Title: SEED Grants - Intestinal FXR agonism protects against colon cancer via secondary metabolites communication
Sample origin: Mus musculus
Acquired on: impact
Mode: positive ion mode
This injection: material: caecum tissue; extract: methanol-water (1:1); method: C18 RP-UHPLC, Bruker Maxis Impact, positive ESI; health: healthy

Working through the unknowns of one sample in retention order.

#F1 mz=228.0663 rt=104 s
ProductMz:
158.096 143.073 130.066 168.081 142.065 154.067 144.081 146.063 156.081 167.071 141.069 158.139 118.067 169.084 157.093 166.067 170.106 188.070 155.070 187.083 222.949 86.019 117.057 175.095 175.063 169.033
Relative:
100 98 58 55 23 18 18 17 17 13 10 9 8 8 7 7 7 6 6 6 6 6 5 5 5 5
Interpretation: Mass differences fit C2H2O3 to 154.067, C3H2O3 to 142.065. Fragments with one fitting formula: 156.081 C11H10N+, 142.065 C10H8N+, 130.066 C9H8N+. Often a marker: 130.066 (indole methylene); isomers are possible.

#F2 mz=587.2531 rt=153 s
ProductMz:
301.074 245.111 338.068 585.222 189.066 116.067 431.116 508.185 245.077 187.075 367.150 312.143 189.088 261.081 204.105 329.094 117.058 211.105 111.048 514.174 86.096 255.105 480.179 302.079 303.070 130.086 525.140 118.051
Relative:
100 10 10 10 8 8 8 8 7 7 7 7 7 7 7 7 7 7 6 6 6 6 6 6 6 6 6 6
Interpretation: Fragments with one fitting formula: 130.086 C6H12NO2+, 86.096 C5H12N+.

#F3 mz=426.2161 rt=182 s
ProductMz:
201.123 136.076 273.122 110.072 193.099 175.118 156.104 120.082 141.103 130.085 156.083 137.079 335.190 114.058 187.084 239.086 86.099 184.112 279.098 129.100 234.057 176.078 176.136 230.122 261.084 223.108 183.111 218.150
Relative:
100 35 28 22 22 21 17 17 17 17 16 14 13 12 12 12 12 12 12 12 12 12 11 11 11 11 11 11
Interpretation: Fragments with one fitting formula: 141.103 C7H13N2O+, 136.076 C8H10NO+, 120.082 C8H10N+. Often a marker: 136.076 (tyrosine immonium), 120.082 (phenylalanine immonium); isomers are possible.

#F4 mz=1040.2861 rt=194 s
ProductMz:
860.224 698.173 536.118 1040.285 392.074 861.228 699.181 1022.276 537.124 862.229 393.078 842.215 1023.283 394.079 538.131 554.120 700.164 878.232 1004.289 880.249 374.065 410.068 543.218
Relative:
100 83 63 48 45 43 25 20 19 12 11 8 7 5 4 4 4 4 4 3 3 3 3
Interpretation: Mass differences fit H2O to 1022.276, C6H12O6 to 860.224.

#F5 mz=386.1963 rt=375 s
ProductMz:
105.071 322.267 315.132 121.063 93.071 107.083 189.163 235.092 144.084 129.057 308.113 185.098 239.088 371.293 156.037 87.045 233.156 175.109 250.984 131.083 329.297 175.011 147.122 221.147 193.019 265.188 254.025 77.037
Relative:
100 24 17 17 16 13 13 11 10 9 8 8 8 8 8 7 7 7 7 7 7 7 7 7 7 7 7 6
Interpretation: Peaks explained: 189.163 C14H21+, 87.045 C4H7O2+. Best ion formula, uncertain: C22H28NO5+.

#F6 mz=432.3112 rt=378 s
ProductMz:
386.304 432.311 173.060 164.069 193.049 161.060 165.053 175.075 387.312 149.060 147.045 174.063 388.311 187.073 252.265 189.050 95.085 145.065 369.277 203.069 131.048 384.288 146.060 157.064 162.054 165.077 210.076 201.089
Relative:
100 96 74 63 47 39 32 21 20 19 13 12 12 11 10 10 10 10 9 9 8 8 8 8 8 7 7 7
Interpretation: Best ion formula, uncertain: C26H42NO4+. A better scan would help confirm this.

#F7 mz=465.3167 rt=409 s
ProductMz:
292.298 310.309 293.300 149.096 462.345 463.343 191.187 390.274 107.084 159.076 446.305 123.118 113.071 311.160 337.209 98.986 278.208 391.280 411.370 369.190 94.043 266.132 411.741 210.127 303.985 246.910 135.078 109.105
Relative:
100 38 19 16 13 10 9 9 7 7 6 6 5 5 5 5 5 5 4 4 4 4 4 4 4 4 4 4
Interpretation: Best ion formula, uncertain: C23H47NO6P+. The selected precursor is its M+1 isotope peak.

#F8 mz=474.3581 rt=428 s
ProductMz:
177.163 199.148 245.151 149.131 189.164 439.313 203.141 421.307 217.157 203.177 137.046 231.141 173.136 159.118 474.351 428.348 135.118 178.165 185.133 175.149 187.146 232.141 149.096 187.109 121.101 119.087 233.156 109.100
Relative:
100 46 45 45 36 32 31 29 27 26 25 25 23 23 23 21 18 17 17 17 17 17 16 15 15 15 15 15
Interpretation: Peaks explained: 199.148 C15H19+, 189.164 C14H21+, 135.118 C10H15+. The ion is C29H48NO4+.

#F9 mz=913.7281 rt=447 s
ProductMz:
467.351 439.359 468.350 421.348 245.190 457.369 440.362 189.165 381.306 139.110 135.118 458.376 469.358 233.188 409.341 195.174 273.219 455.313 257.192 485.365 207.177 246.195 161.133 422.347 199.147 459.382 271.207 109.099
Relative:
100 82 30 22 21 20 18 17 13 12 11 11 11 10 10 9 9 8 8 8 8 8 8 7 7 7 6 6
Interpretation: Fragment formulas: 467.351 C31H47O3+, 439.359 C30H47O2+, 421.348 C30H45O+, 245.190 C17H25O+. Best ion formula, uncertain: C60H97O6+. Estimated probability 0.86.

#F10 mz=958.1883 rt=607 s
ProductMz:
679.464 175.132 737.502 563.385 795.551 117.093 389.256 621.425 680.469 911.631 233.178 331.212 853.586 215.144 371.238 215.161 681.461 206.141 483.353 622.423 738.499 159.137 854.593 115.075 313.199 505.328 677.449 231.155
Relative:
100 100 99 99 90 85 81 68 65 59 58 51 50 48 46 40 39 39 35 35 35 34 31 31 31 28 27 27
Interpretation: Fragments with one fitting formula: 115.075 C6H11O2+.
